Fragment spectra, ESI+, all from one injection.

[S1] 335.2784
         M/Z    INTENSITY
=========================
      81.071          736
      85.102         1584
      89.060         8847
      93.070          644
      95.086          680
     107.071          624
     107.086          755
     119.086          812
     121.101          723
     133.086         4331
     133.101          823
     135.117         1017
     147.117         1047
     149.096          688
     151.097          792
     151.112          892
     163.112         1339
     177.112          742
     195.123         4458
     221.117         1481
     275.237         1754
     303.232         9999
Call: Ion C18H39O5+, likely [M+H]+ of C18H38O5; structure open. Confidence 0.99. RT = 617 s.
Peak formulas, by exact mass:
81.071 = C6H9+
85.102 = C6H13+
93.070 = C7H9+
95.086 = C7H11+
107.071 = C4H11O3+
107.086 = C8H11+
119.086 = C9H11+
121.101 = C9H13+
133.101 = C10H13+
135.117 = C10H15+
147.117 = C11H15+
149.096 = C10H13O+
151.097 = C6H15O4+
151.112 = C10H15O+
163.112 = C11H15O+
195.123 = C8H19O5+
Candidates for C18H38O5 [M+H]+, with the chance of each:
18% 2-[2-[2-(2-decoxyethoxy)ethoxy]ethoxy]ethanol, CCCCCCCCCCOCCOCCOCCOCCO
82% other

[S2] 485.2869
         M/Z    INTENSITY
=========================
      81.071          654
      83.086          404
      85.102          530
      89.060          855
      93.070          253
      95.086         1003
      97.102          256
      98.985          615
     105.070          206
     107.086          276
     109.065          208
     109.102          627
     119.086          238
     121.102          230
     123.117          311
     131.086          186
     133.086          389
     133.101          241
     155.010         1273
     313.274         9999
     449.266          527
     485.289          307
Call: A weak lead: LPG 16:0, C22H45O9P, [M+H]+. Confidence 0.68. RT = 624 s.
Peak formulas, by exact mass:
81.071 = C6H9+
83.086 = C6H11+
85.102 = C6H13+
89.060 = C4H9O2+
95.086 = C7H11+
98.985 = H4O4P+
109.102 = C8H13+
155.010 = C3H8O5P+
313.274 = C19H37O3+
449.266 = C22H42O7P+ (loss of 2 H2O)
485.289 = C22H46O9P+ (precursor)

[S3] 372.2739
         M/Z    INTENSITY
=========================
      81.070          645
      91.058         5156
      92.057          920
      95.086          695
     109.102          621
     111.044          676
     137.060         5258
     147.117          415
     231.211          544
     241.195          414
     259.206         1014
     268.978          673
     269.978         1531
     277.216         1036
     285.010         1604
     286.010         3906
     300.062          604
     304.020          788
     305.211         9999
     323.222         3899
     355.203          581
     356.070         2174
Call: Ion C20H38NO5+, likely [M+NH4]+ of C20H34O5; structure open. Confidence 0.82. RT = 624 s.
Peak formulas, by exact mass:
81.070 = C6H9+
95.086 = C7H11+
109.102 = C8H13+
111.044 = C6H7O2+
137.060 = C8H9O2+
147.117 = C11H15+
231.211 = C17H27+
241.195 = C18H25+
259.206 = C18H27O+
277.216 = C18H29O2+ (loss of C2H9NO3)
305.211 = C19H29O3+ (loss of CH9NO2)
323.222 = C19H31O4+ (loss of CH7NO)
Candidates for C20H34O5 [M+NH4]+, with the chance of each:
6% COC(=O)CCCCCCCCCCCCC1(O)OC(=O)C(C)=C1C
6% COC1(CCCCCCCCCCCCC(=O)O)OC(=O)C(C)=C1C (in silico)
88% other

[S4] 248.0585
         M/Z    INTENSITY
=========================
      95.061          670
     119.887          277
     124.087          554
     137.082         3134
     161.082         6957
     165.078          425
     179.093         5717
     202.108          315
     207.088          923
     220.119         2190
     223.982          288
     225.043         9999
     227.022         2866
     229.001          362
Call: Fragments with one fitting formula: 161.082 C8H9N4+, 95.061 C5H7N2+. RT = 667 s

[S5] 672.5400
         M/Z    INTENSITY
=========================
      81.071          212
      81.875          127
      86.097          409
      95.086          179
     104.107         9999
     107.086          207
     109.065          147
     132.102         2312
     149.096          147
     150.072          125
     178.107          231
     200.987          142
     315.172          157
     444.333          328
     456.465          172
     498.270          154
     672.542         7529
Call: Ion C38H74NO8+, likely [M+H]+ of C38H73NO8; structure open. Confidence 0.99. RT = 679 s.
Peak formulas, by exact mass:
86.097 = C5H12N+
104.107 = C5H14NO+
132.102 = C6H14NO2+
672.542 = C38H74NO8+ (precursor)

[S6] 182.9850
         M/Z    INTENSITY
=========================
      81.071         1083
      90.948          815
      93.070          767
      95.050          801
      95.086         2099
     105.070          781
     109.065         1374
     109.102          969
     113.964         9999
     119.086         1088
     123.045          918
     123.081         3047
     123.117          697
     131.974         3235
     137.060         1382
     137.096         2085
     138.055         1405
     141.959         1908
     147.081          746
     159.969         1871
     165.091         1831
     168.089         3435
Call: Probably not a sample metabolite as such: iron adduct ion, FeC5H7N2O2+. This scan alone may not settle the call. Confidence 0.92. RT = 900 s

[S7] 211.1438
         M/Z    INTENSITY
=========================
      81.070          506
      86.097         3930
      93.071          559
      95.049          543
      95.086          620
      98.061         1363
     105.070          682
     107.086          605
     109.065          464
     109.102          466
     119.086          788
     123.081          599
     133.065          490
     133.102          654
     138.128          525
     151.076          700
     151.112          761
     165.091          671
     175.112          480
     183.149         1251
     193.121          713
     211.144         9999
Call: Ion formula probably C11H19N2O2+. Confidence 0.81. RT = 900 s.
Peak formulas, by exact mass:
81.070 = C6H9+
86.097 = C5H12N+
93.071 = C7H9+
95.049 = C6H7O+
95.086 = C7H11+
98.061 = C5H8NO+
105.070 = C8H9+
107.086 = C8H11+
109.065 = C7H9O+
109.102 = C8H13+
119.086 = C9H11+ (loss of C2H8N2O2)
123.081 = C8H11O+ (loss of C3H8N2O)
133.065 = C9H9O+ (loss of C2H10N2O)
133.102 = C10H13+ (loss of CH6N2O2)
138.128 = C9H16N+ (loss of C2H3NO2)
151.076 = C9H11O2+ (loss of C2H8N2)
151.112 = C10H15O+ (loss of CH4N2O)
165.091 = C10H13O2+ (loss of CH6N2)
183.149 = C10H19N2O+ (loss of CO)
211.144 = C11H19N2O2+ (precursor)

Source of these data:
Source given for the study: environmental samples
Acquired on: Q Exactive
Material: seawater dissolved organic matter
Extract: PPL solid-phase extraction
Dataset: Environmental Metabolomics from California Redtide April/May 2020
